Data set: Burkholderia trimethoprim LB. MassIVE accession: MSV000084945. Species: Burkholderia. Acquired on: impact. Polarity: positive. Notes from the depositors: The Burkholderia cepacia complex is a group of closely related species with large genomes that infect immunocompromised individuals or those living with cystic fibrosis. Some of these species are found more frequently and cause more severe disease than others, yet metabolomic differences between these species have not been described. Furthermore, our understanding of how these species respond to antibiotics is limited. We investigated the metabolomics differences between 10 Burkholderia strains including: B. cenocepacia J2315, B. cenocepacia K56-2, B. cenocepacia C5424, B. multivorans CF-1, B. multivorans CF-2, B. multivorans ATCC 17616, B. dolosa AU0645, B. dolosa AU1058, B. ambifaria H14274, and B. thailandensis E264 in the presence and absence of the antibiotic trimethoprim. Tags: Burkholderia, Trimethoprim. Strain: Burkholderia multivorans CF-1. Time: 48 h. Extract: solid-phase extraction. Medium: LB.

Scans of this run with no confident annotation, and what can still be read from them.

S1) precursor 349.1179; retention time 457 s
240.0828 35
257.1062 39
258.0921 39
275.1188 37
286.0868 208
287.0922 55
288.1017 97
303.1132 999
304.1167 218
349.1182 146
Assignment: Likely formula C20H16N2O4 ([M+H]+, ion C20H17N2O4+).
Assigned peaks: 286.0868 = C19H12NO2+ (CH5NO2 lost); 288.1017 = C19H14NO2+ (CH3NO2 lost); 303.1132 = C19H15N2O2+ (CH2O2 lost); 349.1182 = precursor

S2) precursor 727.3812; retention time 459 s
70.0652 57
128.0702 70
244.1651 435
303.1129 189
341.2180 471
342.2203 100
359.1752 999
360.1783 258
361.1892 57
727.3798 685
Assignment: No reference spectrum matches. Formula: undetermined. By mass alone: 128.0702 C6H10NO2+, 70.0652 C4H8N+.

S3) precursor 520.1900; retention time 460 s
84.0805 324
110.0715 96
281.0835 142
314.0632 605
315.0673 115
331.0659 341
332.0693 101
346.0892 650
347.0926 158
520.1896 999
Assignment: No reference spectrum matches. Formula: undetermined. By mass alone: 110.0715 C5H8N3+, 84.0805 C5H10N+.

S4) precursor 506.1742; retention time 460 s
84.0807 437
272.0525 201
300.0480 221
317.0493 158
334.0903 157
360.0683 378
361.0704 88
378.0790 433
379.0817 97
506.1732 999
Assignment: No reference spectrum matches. Formula: undetermined. By mass alone: 84.0807 C5H10N+.

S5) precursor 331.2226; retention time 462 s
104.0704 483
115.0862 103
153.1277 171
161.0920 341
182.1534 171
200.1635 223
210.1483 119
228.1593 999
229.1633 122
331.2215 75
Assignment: Best ion formula, uncertain: C16H31N2O5+.
Chance of each structure for C16H30N2O5 [M+H]+: CCCCCCCC(O)CC(=O)NCC(=O)NC(CC)C(=O)O (in silico), p=12%; none of these, p=88%
Assigned peaks: 104.0704 = C4H10NO2+; 115.0862 = C5H11N2O+; 153.1277 = C10H17O+; 161.0920 = C6H13N2O3+; 182.1534 = C11H20NO+; 200.1635 = C11H22NO2+; 210.1483 = C12H20NO2+; 228.1593 = C12H22NO3+; 331.2215 = precursor

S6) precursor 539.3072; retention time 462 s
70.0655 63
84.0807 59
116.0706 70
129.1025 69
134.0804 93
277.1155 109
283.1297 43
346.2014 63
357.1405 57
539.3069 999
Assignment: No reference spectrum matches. Formula: undetermined. By mass alone: 129.1025 C6H13N2O+, 116.0706 C5H10NO2+, 84.0807 C5H10N+, 70.0655 C4H8N+.

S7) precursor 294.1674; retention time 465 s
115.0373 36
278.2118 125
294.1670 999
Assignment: Ion formula C14H25NNaO4+; adduct and structure open. This ion alone may not settle the call.

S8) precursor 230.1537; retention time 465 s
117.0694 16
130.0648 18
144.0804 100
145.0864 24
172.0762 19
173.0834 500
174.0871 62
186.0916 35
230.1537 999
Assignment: Tentatively 3-Methyl-2-pentyl-1H-quinolin-4-one, CCCCCc1[nH]c2ccccc2c(=O)c1C (C15H19NO, [M+H]+).
Chance of each structure for C15H19NO [M+H]+: 3-Methyl-2-pentyl-1H-quinolin-4-one, CCCCCc1[nH]c2ccccc2c(=O)c1C, p=61%; 1-Methyl-2-pentyl-4(1H)-quinolinone, CCCCCc1cc(=O)c2ccccc2n1C, p=4%; 2-methyl-3-pentyl-1H-quinolin-4-one, CCCCCc1c(C)[nH]c2ccccc2c1=O, p=4%; none of these, p=31%
Assigned peaks: 144.0804 = C10H10N+ (C5H10O lost); 173.0834 = C11H11NO+•; 186.0916 = C12H12NO+ (C3H8 lost); 230.1537 = precursor

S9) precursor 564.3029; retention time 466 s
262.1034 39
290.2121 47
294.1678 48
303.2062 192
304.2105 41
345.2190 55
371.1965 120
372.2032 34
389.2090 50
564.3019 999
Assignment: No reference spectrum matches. Formula: undetermined.

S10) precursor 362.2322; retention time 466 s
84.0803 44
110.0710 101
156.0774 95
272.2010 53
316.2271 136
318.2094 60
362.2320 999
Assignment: Best ion formula, uncertain: C21H32NO4+.
Assigned peaks: 84.0803 = C5H10N+; 272.2010 = C18H26NO+ (C3H6O3 lost); 316.2271 = C20H30NO2+ (CH2O2 lost); 362.2320 = precursor

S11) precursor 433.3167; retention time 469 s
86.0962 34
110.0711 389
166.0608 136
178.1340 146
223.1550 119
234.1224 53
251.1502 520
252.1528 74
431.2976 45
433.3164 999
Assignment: Best ion formula, uncertain: C24H41N4O3+.
Assigned peaks: 86.0962 = C5H12N+; 110.0711 = C5H8N3+; 166.0608 = C7H8N3O2+; 178.1340 = C10H16N3+; 223.1550 = C11H19N4O+; 251.1502 = C12H19N4O2+; 433.3164 = precursor

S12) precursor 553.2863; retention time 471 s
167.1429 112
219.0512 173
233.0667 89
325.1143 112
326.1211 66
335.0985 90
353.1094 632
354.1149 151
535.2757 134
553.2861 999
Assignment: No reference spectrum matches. Tentative formulas, best first: C26H41N4O9+ (86% of fragment height). Losses from the precursor: H2O to 535.2757. By mass alone: 167.1429 C11H19O+.

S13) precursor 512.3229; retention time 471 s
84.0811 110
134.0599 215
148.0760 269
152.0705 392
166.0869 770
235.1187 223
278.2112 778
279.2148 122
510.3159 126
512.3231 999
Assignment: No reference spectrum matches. Formula: undetermined. By mass alone: 152.0705 C8H10NO2+, 84.0811 C5H10N+.

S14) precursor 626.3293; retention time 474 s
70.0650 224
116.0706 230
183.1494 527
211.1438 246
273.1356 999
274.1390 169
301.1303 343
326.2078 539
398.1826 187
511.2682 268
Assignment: Likely formula C31H43N7O7 ([M+H]+, ion C31H44N7O7+).
Assigned peaks: 70.0650 = C4H8N+; 116.0706 = C5H10NO2+; 183.1494 = C10H19N2O+; 211.1438 = C11H19N2O2+; 273.1356 = C16H19NO3+•; 301.1303 = C17H19NO4+•; 398.1826 = C20H24N5O4+

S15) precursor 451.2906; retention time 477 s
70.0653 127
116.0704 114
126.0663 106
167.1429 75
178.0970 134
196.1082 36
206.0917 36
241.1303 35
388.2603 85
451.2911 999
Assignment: Best ion formula, uncertain: C23H39N4O5+.
Assigned peaks: 70.0653 = C4H8N+; 116.0704 = C5H10NO2+; 126.0663 = C5H8N3O+; 167.1429 = C11H19O+; 178.0970 = C9H12N3O+; 196.1082 = C9H14N3O2+; 206.0917 = C10H12N3O2+; 388.2603 = C22H34N3O3+ (CH5NO2 lost); 451.2911 = precursor
